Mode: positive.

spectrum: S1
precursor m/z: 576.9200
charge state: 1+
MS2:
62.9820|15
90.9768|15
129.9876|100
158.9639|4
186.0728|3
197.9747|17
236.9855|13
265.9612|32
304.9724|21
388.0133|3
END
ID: Likely inorganic or metal-containing ion. Confidence 0.80. Retention time: 4.1 min.

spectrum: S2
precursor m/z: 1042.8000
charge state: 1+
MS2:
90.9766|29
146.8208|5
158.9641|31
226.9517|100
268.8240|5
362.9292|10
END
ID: Reads as salt cluster ion (C15H11O26F6Na14+). Confidence 0.90. Retention time: 3.9 min.

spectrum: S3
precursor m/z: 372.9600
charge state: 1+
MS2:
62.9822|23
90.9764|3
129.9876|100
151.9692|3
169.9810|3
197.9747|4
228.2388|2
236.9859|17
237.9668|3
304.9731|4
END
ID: Likely inorganic or metal-containing ion. Confidence 0.80. Retention time: 4.1 min.

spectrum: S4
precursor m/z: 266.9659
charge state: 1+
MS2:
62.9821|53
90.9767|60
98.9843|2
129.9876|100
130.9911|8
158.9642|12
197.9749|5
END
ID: Likely inorganic or metal-containing ion. Confidence 0.80. Retention time: 3.9 min.

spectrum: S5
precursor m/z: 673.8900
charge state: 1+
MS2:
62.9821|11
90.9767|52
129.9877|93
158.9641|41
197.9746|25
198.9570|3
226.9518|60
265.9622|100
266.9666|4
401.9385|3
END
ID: Likely inorganic or metal-containing ion. Confidence 0.80. Retention time: 4.0 min.

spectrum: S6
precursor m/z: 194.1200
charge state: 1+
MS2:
58.0657|17 "C3H8N+"
70.9216|3
89.0597|7
93.8924|3
133.0861|5
135.0441|52 "C8H7O2+ loss of C3H9N"
135.1170|4 "C10H15+ loss of CHNO2"
149.0598|18 "C9H9O2+ loss of C2H7N"
175.1126|3
194.1176|100 "precursor"
END
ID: Likely formula C11H15NO2 ([M+H]+, ion C11H16NO2+). Confidence 0.80. Retention time: 4.0 min.
Ranked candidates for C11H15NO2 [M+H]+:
- Butyl 4-aminobenzoate, CCCCOC(=O)c1ccc(N)cc1 (20%)
- pentyl pyridine-4-carboxylate, CCCCCOC(=O)c1ccncc1 (4%)
- something else (76%)

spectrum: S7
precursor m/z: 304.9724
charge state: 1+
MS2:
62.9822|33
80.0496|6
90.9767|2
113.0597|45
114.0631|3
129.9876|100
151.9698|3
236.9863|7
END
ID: Likely inorganic or metal-containing ion. Confidence 0.80. Retention time: 3.8 min.

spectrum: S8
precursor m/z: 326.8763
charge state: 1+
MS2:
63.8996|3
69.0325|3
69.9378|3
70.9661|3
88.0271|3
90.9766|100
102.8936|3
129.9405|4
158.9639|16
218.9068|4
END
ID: Likely inorganic or metal-containing ion. Confidence 0.65. Retention time: 4.1 min.

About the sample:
Acquired on: Q Exactive
Run type: blank
Method: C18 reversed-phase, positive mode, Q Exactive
Title: SEED - Hyperbaric
Accession: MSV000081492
